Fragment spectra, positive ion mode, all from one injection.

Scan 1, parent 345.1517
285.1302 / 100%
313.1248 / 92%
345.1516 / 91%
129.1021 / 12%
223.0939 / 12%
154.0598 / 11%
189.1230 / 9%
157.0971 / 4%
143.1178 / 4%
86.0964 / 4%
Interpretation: Neutral losses: CH4O to 313.1248, C2H4O2 to 285.1302. Small ions: 129.1021 C6H13N2O+. Formula candidates: C14H26NaO8+ (score 0.40, explains 58%). It comes off at 115 s.

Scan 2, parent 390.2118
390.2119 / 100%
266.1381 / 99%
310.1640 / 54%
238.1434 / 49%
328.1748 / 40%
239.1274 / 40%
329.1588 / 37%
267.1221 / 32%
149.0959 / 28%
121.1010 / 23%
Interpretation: Small ions: 149.0959 C10H13O+, 121.1010 C9H13+. It comes off at 116 s.

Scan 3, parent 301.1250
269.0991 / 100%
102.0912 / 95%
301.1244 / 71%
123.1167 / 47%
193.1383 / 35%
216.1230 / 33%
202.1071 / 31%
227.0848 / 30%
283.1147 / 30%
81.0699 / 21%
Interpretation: Neutral losses: H2O to 283.1147, CH4O to 269.0991. Small ions: 123.1167 C9H15+, 81.0699 C6H9+. It comes off at 121 s.

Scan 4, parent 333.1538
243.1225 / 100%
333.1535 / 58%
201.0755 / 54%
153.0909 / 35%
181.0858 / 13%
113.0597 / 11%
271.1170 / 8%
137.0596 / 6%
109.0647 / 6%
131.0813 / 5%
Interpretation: Tentative composition C15H25O8+. Estimated probability 0.81. It comes off at 125 s.
Fragment ions: m/z 333.1535 C15H25O8+ (precursor) | m/z 271.1170 C13H19O6+ | m/z 243.1225 C12H19O5+ | m/z 201.0755 C9H13O5+ | m/z 181.0858 C10H13O3+ | m/z 153.0909 C9H13O2+ | m/z 137.0596 C8H9O2+ | m/z 113.0597 C6H9O2+ | m/z 109.0647 C7H9O+
Candidates for C15H24O8 [M+H]+, with the chance of each: 0.19 bis(2-hydroxyethyl) 4,4-diacetylheptanedioate, CC(=O)C(CCC(=O)OCCO)(CCC(=O)OCCO)C(C)=O | 0.05 bis(acetyloxymethyl) nonanedioate, CC(=O)OCOC(=O)CCCCCCCC(=O)OCOC(C)=O | 0.03 CC1=C(O)C(=O)CC(C)(C)C1OC1OC(CO)C(O)C(O)C1O | 0.73 something else

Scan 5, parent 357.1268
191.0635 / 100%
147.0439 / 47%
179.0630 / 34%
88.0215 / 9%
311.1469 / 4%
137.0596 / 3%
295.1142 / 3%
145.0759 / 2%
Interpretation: Formula candidates: C19H21N2O3S+ (score 0.47, explains 91%). It comes off at 143 s.

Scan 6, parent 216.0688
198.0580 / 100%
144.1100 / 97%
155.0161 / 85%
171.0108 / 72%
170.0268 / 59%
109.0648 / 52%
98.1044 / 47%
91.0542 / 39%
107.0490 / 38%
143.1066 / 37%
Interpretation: Likely formula C9H13NO3S ([M+H]+, ion C9H14NO3S+). Likely class: Benzene and substituted derivatives. Estimated probability 0.82. It comes off at 146 s.
Fragment ions: m/z 198.0580 C9H12NO2S+ | m/z 171.0108 C7H7O3S+ | m/z 170.0268 C7H8NO2S+ | m/z 155.0161 C7H7O2S+ | m/z 109.0648 C7H9O+ | m/z 107.0490 C7H7O+ | m/z 91.0542 C7H7+
Candidates for C9H13NO3S [M+H]+, with the chance of each: 0.29 N-(2-hydroxyethyl)-4-methylbenzenesulfonamide, Cc1ccc(S(=O)(=O)NCCO)cc1 | 0.05 2-(hydroxymethyl)-N,N-dimethylbenzenesulfonamide, CN(C)S(=O)(=O)c1ccccc1CO | 0.66 something else

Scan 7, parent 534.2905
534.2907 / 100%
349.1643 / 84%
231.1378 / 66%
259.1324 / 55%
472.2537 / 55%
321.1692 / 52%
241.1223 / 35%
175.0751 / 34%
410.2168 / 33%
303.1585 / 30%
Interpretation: No annotation. It comes off at 147 s.

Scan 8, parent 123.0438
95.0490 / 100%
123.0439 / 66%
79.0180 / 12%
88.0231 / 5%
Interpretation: Likely formula C7H6O2 ([M+H]+, ion C7H7O2+). Estimated probability 0.86. It comes off at 154 s.
Fragment ions: m/z 123.0439 C7H7O2+ (precursor) | m/z 95.0490 C6H7O+ | m/z 79.0180 C5H3O+
Candidates for C7H6O2 [M+H]+, with the chance of each: 0.17 4-hydroxybenzaldehyde, O=Cc1ccc(O)cc1 | 0.83 something else

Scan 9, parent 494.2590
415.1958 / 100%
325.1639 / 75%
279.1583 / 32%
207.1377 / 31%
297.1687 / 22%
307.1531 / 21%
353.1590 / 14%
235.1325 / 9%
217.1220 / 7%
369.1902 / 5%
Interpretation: Tentative composition C22H40NO11+. Estimated probability 0.60. It comes off at 158 s.
Fragment ions: m/z 415.1958 C20H31O9+ | m/z 369.1902 C19H29O7+ | m/z 297.1687 C16H25O5+ | m/z 235.1325 C14H19O3+ | m/z 217.1220 C14H17O2+ | m/z 207.1377 C13H19O2+

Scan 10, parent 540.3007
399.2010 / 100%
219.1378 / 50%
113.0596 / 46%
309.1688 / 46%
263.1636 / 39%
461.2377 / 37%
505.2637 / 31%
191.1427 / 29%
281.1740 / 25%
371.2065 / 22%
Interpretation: Neutral losses: H2O + NH3 to 505.2637. Small ions: 113.0596 C6H9O2+. It comes off at 158 s.

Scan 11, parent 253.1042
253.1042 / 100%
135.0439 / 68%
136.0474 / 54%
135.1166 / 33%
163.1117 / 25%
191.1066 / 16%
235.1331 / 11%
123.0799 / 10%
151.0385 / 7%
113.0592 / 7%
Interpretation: Likely formula C11H18O5 ([M+Na]+, ion C11H18NaO5+). Another ion of the same compound would help confirm this. Estimated probability 0.79. It comes off at 160 s.
Fragment ions: m/z 253.1042 C11H18NaO5+ (precursor) | m/z 151.0385 C8H7O3+ | m/z 135.1166 C10H15+ | m/z 135.0439 C8H7O2+ | m/z 123.0799 C8H11O+ | m/z 113.0592 C6H9O2+

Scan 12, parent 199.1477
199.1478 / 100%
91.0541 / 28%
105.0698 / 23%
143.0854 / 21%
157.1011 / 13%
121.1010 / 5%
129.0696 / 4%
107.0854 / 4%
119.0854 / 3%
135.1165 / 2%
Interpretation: Tentative composition C15H19+. The call may need more than this one scan. Estimated probability 0.84. It comes off at 163 s.
Fragment ions: m/z 199.1478 C15H19+ (precursor) | m/z 157.1011 C12H13+ | m/z 143.0854 C11H11+ | m/z 135.1165 C10H15+ | m/z 129.0696 C10H9+ | m/z 121.1010 C9H13+ | m/z 119.0854 C9H11+ | m/z 107.0854 C8H11+ | m/z 105.0698 C8H9+ | m/z 91.0541 C7H7+

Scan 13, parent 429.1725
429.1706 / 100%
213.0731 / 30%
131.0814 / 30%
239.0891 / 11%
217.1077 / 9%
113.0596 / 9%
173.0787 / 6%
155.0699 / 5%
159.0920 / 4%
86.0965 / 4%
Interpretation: Small ions: 159.0920 C10H11N2+, 155.0699 C8H11O3+, 131.0814 C5H11N2O2+, 113.0596 C6H9O2+, 86.0965 C5H12N+. It comes off at 167 s.

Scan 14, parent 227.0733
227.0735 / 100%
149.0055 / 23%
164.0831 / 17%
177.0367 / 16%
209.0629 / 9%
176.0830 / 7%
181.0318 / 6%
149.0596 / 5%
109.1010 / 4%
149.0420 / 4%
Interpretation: Tentative composition C11H15O3S+. This scan alone may not settle the call. Estimated probability 0.69. It comes off at 170 s.
Fragment ions: m/z 227.0735 C11H15O3S+ (precursor) | m/z 209.0629 C11H13O2S+ | m/z 181.0318 C9H9O2S+ | m/z 177.0367 C10H9OS+ | m/z 176.0830 C11H12O2+• | m/z 164.0831 C10H12O2+• | m/z 149.0596 C9H9O2+ | m/z 149.0420 C9H9S+ | m/z 149.0055 C8H5OS+ | m/z 109.1010 C8H13+

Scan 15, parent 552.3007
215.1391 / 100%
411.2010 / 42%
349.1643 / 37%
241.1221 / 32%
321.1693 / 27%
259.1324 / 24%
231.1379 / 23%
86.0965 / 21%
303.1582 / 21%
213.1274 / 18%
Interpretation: Small ions: 86.0965 C5H12N+. It comes off at 172 s.

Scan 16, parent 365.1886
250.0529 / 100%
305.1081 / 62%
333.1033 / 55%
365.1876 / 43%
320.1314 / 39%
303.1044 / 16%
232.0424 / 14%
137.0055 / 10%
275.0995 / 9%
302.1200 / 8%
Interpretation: Neutral losses: C2H7N to 320.1314. It comes off at 172 s.

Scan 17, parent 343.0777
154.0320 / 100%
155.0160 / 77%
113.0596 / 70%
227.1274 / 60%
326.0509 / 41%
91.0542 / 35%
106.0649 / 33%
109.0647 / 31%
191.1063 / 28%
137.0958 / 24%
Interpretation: Tentative composition C14H19N2O4S2+. Estimated probability 0.74. It comes off at 176 s.
Fragment ions: m/z 326.0509 C14H16NO4S2+ | m/z 191.1063 C12H15O2+ | m/z 155.0160 C7H7O2S+ | m/z 154.0320 C7H8NOS+ | m/z 137.0958 C9H13O+ | m/z 113.0596 C6H9O2+ | m/z 109.0647 C7H9O+ | m/z 106.0649 C7H8N+ | m/z 91.0542 C7H7+

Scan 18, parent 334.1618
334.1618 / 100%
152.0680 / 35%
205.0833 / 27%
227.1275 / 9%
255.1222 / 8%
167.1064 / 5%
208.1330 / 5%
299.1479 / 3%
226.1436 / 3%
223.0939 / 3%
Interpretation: Tentative composition C16H25NNaO5+. Estimated probability 0.73. It comes off at 179 s.
Fragment ions: m/z 334.1618 C16H25NNaO5+ (precursor) | m/z 255.1222 C13H19O5+ | m/z 227.1275 C12H19O4+ | m/z 226.1436 C12H20NO3+ | m/z 223.0939 C10H16NaO4+ | m/z 208.1330 C12H18NO2+ | m/z 205.0833 C10H14NaO3+ | m/z 167.1064 C10H15O2+ | m/z 152.0680 C6H11NNaO2+

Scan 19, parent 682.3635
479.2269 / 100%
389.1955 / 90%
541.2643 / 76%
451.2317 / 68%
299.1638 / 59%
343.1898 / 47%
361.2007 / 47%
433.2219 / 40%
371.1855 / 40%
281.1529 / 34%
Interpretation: Unassigned. It comes off at 181 s.

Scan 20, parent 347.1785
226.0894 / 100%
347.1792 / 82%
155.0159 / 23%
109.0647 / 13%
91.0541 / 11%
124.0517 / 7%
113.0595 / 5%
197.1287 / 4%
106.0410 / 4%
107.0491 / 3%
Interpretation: Formula candidates: C19H27N2O2S+ (score 0.90, explains 97%). The first would be C19H26N2O2S as [M+H]+. If C19H27N2O2S+: peaks explained: 226.0894 C11H16NO2S+, 197.1287 C10H17N2O2+, 155.0159 C7H7O2S+, 113.0595 C6H9O2+, 109.0647 C7H9O+, 91.0541 C7H7+. It comes off at 182 s.

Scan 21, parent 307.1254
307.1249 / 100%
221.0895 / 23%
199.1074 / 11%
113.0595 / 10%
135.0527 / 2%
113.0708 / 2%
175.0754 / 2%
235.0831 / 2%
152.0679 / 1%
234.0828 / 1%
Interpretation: Likely formula C13H20N2O5 ([M+Na]+, ion C13H20N2NaO5+). Likely class: Carboxylic acids and derivatives. Estimated probability 0.77. It comes off at 182 s.
Fragment ions: m/z 307.1249 C13H20N2NaO5+ (precursor) | m/z 221.0895 C9H14N2NaO3+ | m/z 199.1074 C9H15N2O3+ | m/z 175.0754 C11H11O2+ | m/z 152.0679 C6H11NNaO2+ | m/z 135.0527 C5H8N2NaO+ | m/z 113.0708 C5H9N2O+ | m/z 113.0595 C6H9O2+
Candidates for C13H20N2O5 [M+Na]+, with the chance of each: 0.24 C=C(C)C(=O)OCCN(CCOC(=O)C(=C)C)C(N)=O | 0.21 C=C(C)C(=O)OCCNC(=O)NCCOC(=O)C(=C)C | 0.03 2-(2-but-2-enoyloxyethylcarbamoylamino)ethyl but-2-enoate, CC=CC(=O)OCCNC(=O)NCCOC(=O)C=CC | 0.52 something else

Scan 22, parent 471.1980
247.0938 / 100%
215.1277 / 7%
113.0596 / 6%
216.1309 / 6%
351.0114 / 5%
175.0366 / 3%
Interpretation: Tentative composition C24H32NaO8+. Estimated probability 0.76. It comes off at 184 s.
Fragment ions: m/z 247.0938 C12H16NaO4+ | m/z 215.1277 C11H19O4+ | m/z 113.0596 C6H9O2+

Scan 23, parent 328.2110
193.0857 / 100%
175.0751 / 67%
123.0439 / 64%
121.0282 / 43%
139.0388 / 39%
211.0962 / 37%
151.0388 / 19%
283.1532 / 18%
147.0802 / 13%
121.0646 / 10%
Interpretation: Neutral losses: C2H7N to 283.1532. Small ions: 139.0388 C7H7O3+, 123.0439 C7H7O2+, 121.0646 C8H9O+. It comes off at 184 s.

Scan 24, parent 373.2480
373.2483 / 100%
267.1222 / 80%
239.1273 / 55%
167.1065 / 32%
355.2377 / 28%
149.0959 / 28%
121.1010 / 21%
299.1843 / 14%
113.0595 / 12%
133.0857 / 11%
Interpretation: Neutral losses: H2O to 355.2377. Small ions: 149.0959 C10H13O+, 133.0857 C6H13O3+, 121.1010 C9H13+, 113.0595 C6H9O2+. It comes off at 187 s.

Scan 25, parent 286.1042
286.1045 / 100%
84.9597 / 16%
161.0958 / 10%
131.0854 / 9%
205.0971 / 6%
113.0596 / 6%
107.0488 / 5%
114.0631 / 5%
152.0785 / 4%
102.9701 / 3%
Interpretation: Ion formula C14H17NNaO4+; adduct and structure open. Another ion of the same compound would help confirm this. It comes off at 193 s.

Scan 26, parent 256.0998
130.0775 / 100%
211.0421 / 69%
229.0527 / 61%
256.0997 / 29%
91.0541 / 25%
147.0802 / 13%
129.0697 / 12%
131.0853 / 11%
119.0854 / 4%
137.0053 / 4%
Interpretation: Neutral losses: C2H7N to 211.0421. Small ions: 131.0853 C10H11+, 91.0541 C7H7+. It comes off at 195 s.

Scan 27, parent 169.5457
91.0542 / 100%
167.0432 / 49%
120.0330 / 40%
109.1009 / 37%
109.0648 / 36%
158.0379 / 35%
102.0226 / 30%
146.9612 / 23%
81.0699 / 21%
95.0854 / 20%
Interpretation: Unassigned. It comes off at 198 s.

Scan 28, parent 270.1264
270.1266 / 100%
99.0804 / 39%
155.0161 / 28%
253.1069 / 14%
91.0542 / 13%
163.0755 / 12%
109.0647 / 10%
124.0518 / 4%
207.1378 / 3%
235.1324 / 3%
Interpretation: Small ions: 109.0647 C7H9O+, 99.0804 C6H11O+, 91.0542 C7H7+. It comes off at 203 s.

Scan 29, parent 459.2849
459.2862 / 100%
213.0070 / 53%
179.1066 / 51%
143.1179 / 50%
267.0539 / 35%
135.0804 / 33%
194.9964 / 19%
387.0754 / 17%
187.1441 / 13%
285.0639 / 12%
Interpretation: Likely formula C26H38N2O5 ([M+H]+, ion C26H39N2O5+). Likely class: Benzene and substituted derivatives. This scan alone may not settle the call. Estimated probability 0.91. It comes off at 208 s.
Fragment ions: m/z 459.2862 C26H39N2O5+ (precursor) | m/z 187.1441 C9H19N2O2+ | m/z 179.1066 C11H15O2+ | m/z 143.1179 C7H15N2O+ | m/z 135.0804 C9H11O+
Candidates for C26H38N2O5 [M+H]+, with the chance of each: 0.18 CC(C)(c1ccc(OCCO)cc1)c1ccc(OCCOC(=O)NCCCCCCN)cc1 (in silico) | 0.82 something else

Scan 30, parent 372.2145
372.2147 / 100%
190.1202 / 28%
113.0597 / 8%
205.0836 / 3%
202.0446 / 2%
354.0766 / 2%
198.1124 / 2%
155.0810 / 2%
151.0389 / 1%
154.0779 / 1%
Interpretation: Tentative composition C20H31NNaO4+. Estimated probability 0.79. It comes off at 223 s.
Fragment ions: m/z 372.2147 C20H31NNaO4+ (precursor) | m/z 205.0836 C10H14NaO3+ | m/z 198.1124 C10H16NO3+ | m/z 190.1202 C10H17NNaO+ | m/z 151.0389 C8H7O3+ | m/z 113.0597 C6H9O2+

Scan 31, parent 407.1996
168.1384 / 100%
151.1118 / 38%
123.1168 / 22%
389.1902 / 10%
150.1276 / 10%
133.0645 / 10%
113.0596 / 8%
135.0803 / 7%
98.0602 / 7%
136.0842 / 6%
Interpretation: Neutral losses: H2O to 389.1902. Formula candidates: C21H31N2O4S+ (score 0.59, explains 91%); C15H32N2NaO9+ (score 0.09, explains 92%). The first would be C21H30N2O4S as [M+H]+. If C21H31N2O4S+: peaks explained: 389.1902 C21H29N2O3S+, 168.1384 C10H18NO+, 151.1118 C10H15O+, 150.1276 C10H16N+, 135.0803 C9H11O+, 133.0645 C9H9O+, 123.1168 C9H15+, 113.0596 C6H9O2+, 98.0602 C5H8NO+. It comes off at 228 s.

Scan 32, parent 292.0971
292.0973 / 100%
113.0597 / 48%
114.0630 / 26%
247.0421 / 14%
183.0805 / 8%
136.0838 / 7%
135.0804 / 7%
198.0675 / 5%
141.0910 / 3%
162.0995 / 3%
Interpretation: Small ions: 141.0910 C8H13O2+, 135.0804 C9H11O+, 113.0597 C6H9O2+. It comes off at 232 s.

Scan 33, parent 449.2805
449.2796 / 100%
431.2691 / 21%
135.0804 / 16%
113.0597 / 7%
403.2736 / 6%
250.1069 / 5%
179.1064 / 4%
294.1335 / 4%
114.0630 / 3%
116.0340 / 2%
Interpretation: Neutral losses: H2O to 431.2691. Formula candidates: C28H37N2O3+ (score 0.55, explains 71%). The first would be C28H36N2O3 as [M+H]+. If C28H37N2O3+: assigned ions: 431.2691 C28H35N2O2+, 403.2736 C27H35N2O+, 179.1064 C11H15O2+, 135.0804 C9H11O+, 116.0340 C4H6NO3+, 113.0597 C6H9O2+. It comes off at 241 s.

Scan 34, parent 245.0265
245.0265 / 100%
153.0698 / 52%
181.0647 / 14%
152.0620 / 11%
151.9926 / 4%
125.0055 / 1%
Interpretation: Tentative composition C13H9O3S+. Estimated probability 0.88. It comes off at 243 s.
Fragment ions: m/z 245.0265 C13H9O3S+ (precursor) | m/z 181.0647 C13H9O+ | m/z 153.0698 C12H9+ | m/z 152.0620 C12H8+•

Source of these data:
Species: Homo sapiens
Instrument: Q Exactive
Study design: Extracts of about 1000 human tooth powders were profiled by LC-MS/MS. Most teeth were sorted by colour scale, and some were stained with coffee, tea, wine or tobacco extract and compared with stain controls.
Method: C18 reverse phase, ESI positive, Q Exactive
Material: tooth powder
Clinical group: no disease reported
Extract: methanol-water (1:1)
Title: phase2 1000 teeth
Keywords: Teeth, Stains
